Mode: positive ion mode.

spec = Spectrum(Title="F1", Precursor=266.1024, ions=[(84.043,3),(84.961,6),(91.054,4),(93.071,4,"C7H9+ (C6H7NO5 lost)"),(95.086,6,"C7H11+ (C6H5NO5 lost)"),(98.988,6),(101.023,12,"C4H5O3+ (C9H11NO2 lost)"),(103.054,9,"C8H7+ (C5H9NO5 lost)"),(105.071,4),(107.051,3),(110.071,3),(116.995,3),(120.081,100,"C8H10N+ (C5H6O5 lost)"),(121.029,3),(121.084,5),(129.067,3),(130.050,9,"C5H8NO3+ (C8H8O2 lost)"),(131.051,4),(131.085,3),(134.101,3),(135.008,4),(144.991,9),(147.077,3),(148.075,19,"C9H10NO+ (C4H6O4 lost)"),(151.075,13,"C9H11O2+ (C4H5NO3 lost)"),(151.111,3),(163.004,10),(163.075,4),(166.087,6,"C9H12NO2+ (C4H4O3 lost)"),(174.092,4,"C11H12NO+ (C2H4O4 lost)"),(181.014,4,"C8H5O5+ (C5H11N lost)"),(184.075,4),(191.073,4),(202.086,16,"C12H12NO2+ (CH2O2 + H2O lost)"),(221.129,3),(249.103,2)])
ID: C13H16NO5+; most likely C13H15NO5 as [M+H]+. No structure assigned. RT = 3.0 min.
Candidates for C13H15NO5 [M+H]+, with the chance of each: N-succinyl-phenylalanine, O=C(O)CCC(=O)NC(Cc1ccccc1)C(=O)O (43%); CC(C(=O)O)C(=O)NC(Cc1ccccc1)C(=O)O (6%); something else (51%)

spec = Spectrum(Title="F2", Precursor=269.1481, ions=[(67.056,5),(81.072,10),(84.045,39,"C4H6NO+ (C9H15NO3 lost)"),(85.030,8),(86.094,8),(95.046,4),(95.086,70,"C7H11+ (C6H10N2O4 lost)"),(101.072,6,"C4H9N2O+ (C9H12O3 lost)"),(105.070,8,"C8H9+ (C5H12N2O4 lost)"),(116.070,9,"C5H10NO2+ (C8H11NO2 lost)"),(123.079,11),(128.109,10),(129.067,17),(130.049,100,"C5H8NO3+ (C8H13NO lost)"),(131.053,11),(132.044,11,"C8H6NO+ (C5H15NO3 lost)"),(134.096,5,"C9H12N+ (C4H9NO4 lost)"),(135.045,6),(137.062,8),(140.069,7),(140.105,7),(147.077,16,"C5H11N2O3+ (C8H10O lost)"),(151.042,8),(178.127,4),(182.060,5),(191.065,7),(193.040,7),(197.085,7),(207.033,5),(207.097,6),(243.054,4),(267.122,8)])
ID: C13H21N2O4+; most likely C13H20N2O4 as [M+H]+. No structure assigned. Likely class: Carboxylic acids and derivatives. RT = 3.1 min

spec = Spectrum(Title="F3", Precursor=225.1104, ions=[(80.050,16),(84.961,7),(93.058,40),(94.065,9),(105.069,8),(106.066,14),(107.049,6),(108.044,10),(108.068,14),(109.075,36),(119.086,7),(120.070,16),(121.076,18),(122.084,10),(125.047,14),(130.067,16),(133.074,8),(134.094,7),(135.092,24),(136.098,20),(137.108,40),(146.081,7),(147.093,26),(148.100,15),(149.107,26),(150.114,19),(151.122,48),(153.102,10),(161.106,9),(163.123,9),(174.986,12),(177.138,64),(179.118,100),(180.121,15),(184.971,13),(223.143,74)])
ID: Ion formula probably C10H18NaO4+. A better scan would help confirm this. Some main peaks are unassigned, so the spectrum may be mixed. RT = 2.8 min

spec = Spectrum(Title="F4", Precursor=276.1263, ions=[(79.055,8,"C6H7+ (C6H15NO4S lost)"),(81.034,2),(82.065,2),(84.082,2),(91.055,13,"C7H7+ (C5H15NO4S lost)"),(93.071,24,"C7H9+ (C5H13NO4S lost)"),(94.067,3),(105.045,3),(105.071,5),(107.050,18,"C7H7O+ (C5H15NO3S lost)"),(107.086,15,"C8H11+ (C4H11NO4S lost)"),(108.048,2),(110.061,2),(117.069,16,"C9H9+ (C3H13NO4S lost)"),(119.084,2),(120.082,5),(121.064,25,"C8H9O+ (C4H13NO3S lost)"),(122.062,5),(130.065,2),(135.052,2),(135.081,100,"C9H11O+ (C3H11NO3S lost)"),(136.083,7),(137.062,4),(145.065,7,"C10H9O+ (C2H13NO3S lost)"),(146.096,6),(148.076,2),(148.112,13),(153.090,9),(163.075,47,"C10H11O2+ (C2H11NO2S lost)"),(164.079,3),(175.123,3),(181.086,14,"C10H13O3+ (C2H9NOS lost)"),(199.096,2),(216.942,2),(234.950,10),(252.965,3)])
ID: Ion formula probably C12H22NO4S+. RT = 2.8 min

spec = Spectrum(Title="F5", Precursor=459.1292, ions=[(107.049,3),(133.103,3),(135.116,2),(141.018,2),(151.076,4),(182.049,100),(183.049,8),(184.042,4,"C8H10NO2S+"),(189.129,3),(205.087,4),(208.029,100),(209.030,9),(210.025,4),(223.095,5),(231.103,3),(237.080,3),(239.092,3),(249.109,2),(255.054,4),(255.088,3),(259.087,6),(260.088,2),(261.068,2),(273.067,5),(281.068,4),(281.132,2),(283.069,2),(283.092,2),(283.150,4),(285.171,3),(299.082,3),(301.098,3),(327.088,47,"C11H15N6O4S+ (piece *n1cnc2c(NC(=O)NC(C(=O)O)C(C)O)nc(SC)nc21)"),(328.090,7),(329.084,3),(341.092,2)])
ID: Likely CSc1nc(NC(=O)NC(C(=O)O)C(C)O)c2ncn(C3OC(CO)C(O)C3O)c2n1 (C16H22N6O8S, [M+H]+). Likely class: Purine nucleosides. RT = 2.8 min.
Candidates for C16H22N6O8S [M+H]+, with the chance of each: CSc1nc(NC(=O)NC(C(=O)O)C(C)O)c2ncn(C3OC(CO)C(O)C3O)c2n1 (72%); something else (28%)

spec = Spectrum(Title="F6", Precursor=386.2176, ions=[(81.034,9,"C5H5O+"),(85.029,34,"C4H5O2+"),(91.055,16,"C7H7+"),(93.071,10),(105.070,14,"C8H9+"),(109.101,5,"C8H13+"),(119.086,70,"C9H11+"),(120.088,4),(121.065,18,"C8H9O+"),(123.080,7,"C8H11O+"),(125.059,4,"C7H9O2+"),(129.071,13),(133.102,5,"C10H13+"),(137.097,41,"C9H13O+"),(138.098,5),(144.103,20,"C7H14NO2+"),(145.050,14,"C6H9O4+"),(145.103,5),(147.080,73,"C10H11O+"),(148.082,8),(149.094,4),(161.097,14),(163.040,4),(165.091,53,"C10H13O2+"),(166.096,4),(179.110,5),(189.091,15,"C12H13O2+ (C7H19NO5 lost)"),(202.108,4,"C9H16NO4+ (C10H16O3 lost)"),(207.100,11,"C12H15O3+ (C7H17NO4 lost)"),(208.101,5),(209.119,6,"C12H17O3+ (C7H15NO4 lost)"),(213.067,5),(291.122,7,"C16H19O5+ (C3H13NO2 lost)"),(309.133,9,"C16H21O6+ (C3H11NO lost)"),(327.111,4),(386.217,100,"C19H32NO7+ (precursor)")])
ID: C19H32NO7+; most likely C19H31NO7 as [M+H]+. No structure assigned. RT = 3.2 min

spec = Spectrum(Title="F7", Precursor=176.0705, ions=[(91.051,3),(103.054,12,"C8H7+ (C2H3NO2 lost)"),(105.033,3),(105.044,3),(128.047,3),(130.065,100,"C9H8N+ (CH2O2 lost)"),(131.068,11),(139.118,3),(149.111,2),(159.092,3)])
ID: [M+H]+ of C10H9NO2; best candidate, uncertain: Indole-3-acetic acid, O=C(O)Cc1c[nH]c2ccccc12. RT = 2.8 min.
Candidates for C10H9NO2 [M+H]+, with the chance of each: Indole-3-acetic acid, O=C(O)Cc1c[nH]c2ccccc12 (53%); something else (47%)

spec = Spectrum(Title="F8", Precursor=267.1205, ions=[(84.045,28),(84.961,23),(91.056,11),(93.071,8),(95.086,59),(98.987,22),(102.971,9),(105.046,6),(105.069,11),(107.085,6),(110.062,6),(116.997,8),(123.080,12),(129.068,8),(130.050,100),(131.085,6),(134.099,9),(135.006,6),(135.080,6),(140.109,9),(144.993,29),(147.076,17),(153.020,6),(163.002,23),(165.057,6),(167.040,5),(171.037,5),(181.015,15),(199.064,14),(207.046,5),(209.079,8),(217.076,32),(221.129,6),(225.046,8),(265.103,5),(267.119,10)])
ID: Composition C12H20NaO5+; not identified further. This ion alone may not settle the call. Some main peaks are unassigned, so the spectrum may be mixed. RT = 3.1 min

spec = Spectrum(Title="F9", Precursor=403.1577, ions=[(99.082,3),(120.081,7),(121.084,3),(121.102,3),(133.103,5),(135.079,3),(137.059,3),(141.015,4,"C4H6NaO4+"),(141.128,3),(147.116,5,"C11H15+"),(149.097,3),(151.075,3),(153.091,3),(163.075,6,"C10H11O2+"),(163.112,5,"C11H15O+"),(176.070,3),(181.123,5,"C11H17O2+"),(189.130,3),(191.069,8,"C11H11O3+"),(191.142,5,"C13H19O+"),(193.126,4),(199.020,5),(204.069,3),(205.065,3),(207.140,5),(208.097,3),(223.142,3),(224.149,3),(225.147,5,"C11H22NaO3+ (C5H6O7 lost)"),(227.125,100,"C10H20NaO4+ (C6H8O6 lost)"),(227.169,3),(228.127,11),(243.088,3),(261.098,4,"C11H17O7+ (C5H11NaO3 lost)"),(400.236,3),(403.155,11,"C16H28NaO10+ (precursor)")])
ID: Composition C16H28NaO10+; not identified further. A better scan would help confirm this. RT = 3.2 min

spec = Spectrum(Title="F10", Precursor=302.1960, ions=[(79.057,7),(81.071,85,"C6H9+"),(82.074,12),(84.083,10),(85.029,22,"C4H5O2+"),(85.064,5,"C5H9O+"),(91.053,8,"C7H7+"),(93.073,5),(99.081,100,"C6H11O+"),(100.084,13),(107.053,5),(113.025,6),(114.057,6),(130.065,12,"C9H8N+ (C6H20O5 lost)"),(132.081,16,"C9H10N+ (C6H18O5 lost)"),(133.067,5),(137.061,6),(141.018,20,"C6H5O4+ (C9H23NO lost)"),(144.079,7),(144.103,30,"C7H14NO2+ (C8H14O3 lost)"),(145.049,12,"C6H9O4+ (C9H19NO lost)"),(145.103,6),(158.057,6),(159.027,8),(159.090,33),(167.076,5),(170.060,10),(182.049,8),(208.103,9),(209.105,6),(216.091,5),(231.093,5),(243.122,17,"C12H19O5+ (C3H9N lost)"),(246.125,5),(260.078,5),(302.196,80,"C15H28NO5+ (precursor)")])
ID: Ion formula probably C15H28NO5+. RT = 2.7 min

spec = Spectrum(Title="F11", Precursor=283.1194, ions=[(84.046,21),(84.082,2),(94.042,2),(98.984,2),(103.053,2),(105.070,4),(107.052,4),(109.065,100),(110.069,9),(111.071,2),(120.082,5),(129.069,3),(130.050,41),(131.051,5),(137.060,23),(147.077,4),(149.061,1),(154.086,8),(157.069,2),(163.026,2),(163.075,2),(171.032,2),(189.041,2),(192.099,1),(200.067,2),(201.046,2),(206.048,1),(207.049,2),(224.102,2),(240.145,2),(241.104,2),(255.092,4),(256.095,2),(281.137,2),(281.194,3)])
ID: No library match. Candidate ion formulas, none certain: C15H15N4O2+ (score 0.22, explains 64%). By mass alone: 120.082 C8H10N+, 109.065 C7H9O+. RT = 2.9 min

spec = Spectrum(Title="F12", Precursor=253.1167, ions=[(82.065,2),(84.081,7,"C5H10N+ (C7H7NO4 lost)"),(89.039,15,"C7H5+ (C5H12N2O4 lost)"),(93.072,3),(94.066,4),(95.086,2),(103.054,5,"C8H7+ (C4H10N2O4 lost)"),(105.039,3),(117.032,34),(118.066,5,"C8H8N+ (C4H9NO4 lost)"),(120.044,4,"C7H6NO+ (C5H11NO3 lost)"),(120.081,14,"C8H10N+ (C4H7NO4 lost)"),(121.029,3),(132.080,4,"C9H10N+ (C3H7NO4 lost)"),(133.089,4),(134.037,9),(135.042,3),(136.076,2),(145.028,100,"C9H5O2+ (C3H12N2O2 lost)"),(146.034,9),(146.060,12,"C9H8NO+ (C3H9NO3 lost)"),(146.096,5,"C10H12N+ (C2H5NO4 lost)"),(148.077,3),(148.112,18,"C10H14N+ (C2H3NO4 lost)"),(149.060,24,"C9H9O2+ (C3H8N2O2 lost)"),(150.062,4),(163.124,3),(167.039,4),(174.055,3),(177.053,63),(178.057,13),(185.051,3),(187.027,2),(203.059,6),(229.036,3),(234.951,3)])
ID: Ion formula probably C12H17N2O4+. RT = 2.7 min

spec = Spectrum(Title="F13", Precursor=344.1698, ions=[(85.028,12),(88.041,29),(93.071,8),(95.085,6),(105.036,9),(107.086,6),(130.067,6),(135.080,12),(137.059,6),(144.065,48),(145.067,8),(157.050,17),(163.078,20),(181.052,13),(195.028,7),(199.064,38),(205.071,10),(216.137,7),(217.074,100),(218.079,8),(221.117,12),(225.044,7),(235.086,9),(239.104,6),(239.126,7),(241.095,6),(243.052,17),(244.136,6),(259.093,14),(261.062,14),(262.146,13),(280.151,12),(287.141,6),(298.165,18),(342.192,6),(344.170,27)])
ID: Composition C16H26NO7+; not identified further. A better scan would help confirm this. Some main peaks are unassigned, so the spectrum may be mixed. RT = 3.1 min

spec = Spectrum(Title="F14", Precursor=340.1753, ions=[(79.056,7),(85.030,100),(86.034,7),(93.069,7),(97.992,15),(105.070,44,"C8H9+"),(115.057,6),(117.070,8,"C9H9+"),(133.065,77,"C9H9O+"),(135.040,7),(135.081,11,"C9H11O+"),(141.018,9,"C6H5O4+ (C11H21NO2 lost)"),(144.102,33,"C7H14NO2+ (C10H12O4 lost)"),(147.043,8,"C9H7O2+ (C8H19NO4 lost)"),(148.074,12),(149.081,9,"C6H13O4+ (C11H13NO2 lost)"),(151.076,12,"C9H11O2+ (C8H15NO4 lost)"),(161.059,13,"C10H9O2+ (C7H17NO4 lost)"),(163.076,23,"C10H11O2+ (C7H15NO4 lost)"),(179.071,23,"C10H11O3+ (C7H15NO3 lost)"),(193.015,10),(210.083,11),(213.042,8),(228.089,20),(229.038,7),(251.108,10,"C17H15O2+ (H11NO4 lost)"),(255.090,8),(263.090,14,"C14H15O5+ (C3H11NO lost)"),(269.117,14,"C17H17O3+ (H9NO3 lost)"),(273.098,6),(279.130,16),(281.103,37,"C14H17O6+ (C3H9N lost)"),(287.131,7),(338.111,10),(338.151,7),(340.176,42,"C17H26NO6+ (precursor)")])
ID: Composition C17H26NO6+; not identified further. RT = 2.9 min

spec = Spectrum(Title="F15", Precursor=292.1573, ions=[(75.027,63,"C3H7S+"),(81.070,12,"C6H9+"),(85.029,19,"C4H5O2+"),(89.042,95,"C4H9S+"),(90.047,9),(91.039,10,"C3H7O3+"),(91.053,9,"C7H7+"),(93.070,8,"C7H9+ (C6H17NO4S lost)"),(102.092,20,"C5H12NO+ (C8H14O3S lost)"),(103.057,46,"C5H11S+ (C8H15NO4 lost)"),(120.081,17,"C8H10N+ (C5H16O4S lost)"),(123.119,8),(130.049,11,"C5H8NO3+ (C8H18OS lost)"),(130.088,16),(131.052,7,"C6H11OS+ (C7H15NO3 lost)"),(142.017,9,"C2H8NO4S+ (C11H18 lost)"),(144.102,32,"C7H14NO2+ (C6H12O2S lost)"),(145.049,21,"C6H9O4+ (C7H17NS lost)"),(150.078,7),(158.100,12,"C8H16NS+ (C5H10O4 lost)"),(177.142,7),(185.080,12),(186.090,100),(187.094,18),(202.107,27,"C9H16NO4+ (C4H10S lost)"),(203.114,13),(204.102,15),(208.032,12),(212.022,8),(221.042,10),(226.040,15),(233.085,17,"C10H17O4S+ (C3H9N lost)"),(235.145,16),(252.017,12),(270.028,12),(292.156,53,"C13H26NO4S+ (precursor)")])
ID: Ion formula probably C13H26NO4S+. A better scan would help confirm this. RT = 2.6 min

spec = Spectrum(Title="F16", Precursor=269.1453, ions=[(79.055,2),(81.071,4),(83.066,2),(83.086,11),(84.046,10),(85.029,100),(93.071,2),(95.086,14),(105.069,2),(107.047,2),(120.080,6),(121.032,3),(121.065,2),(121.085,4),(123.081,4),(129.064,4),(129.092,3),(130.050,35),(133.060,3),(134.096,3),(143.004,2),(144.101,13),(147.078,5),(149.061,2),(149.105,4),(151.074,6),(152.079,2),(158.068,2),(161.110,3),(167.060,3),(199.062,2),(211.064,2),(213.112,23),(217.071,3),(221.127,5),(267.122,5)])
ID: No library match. No formula scored well. RT = 3.0 min

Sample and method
Organism or sample type: Homo sapiens
Mass spectrometer: impact
Preparation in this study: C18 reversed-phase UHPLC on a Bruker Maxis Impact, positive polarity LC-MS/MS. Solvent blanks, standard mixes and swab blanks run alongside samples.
Clinical group: type 1 diabetes
Material: Urine
Method: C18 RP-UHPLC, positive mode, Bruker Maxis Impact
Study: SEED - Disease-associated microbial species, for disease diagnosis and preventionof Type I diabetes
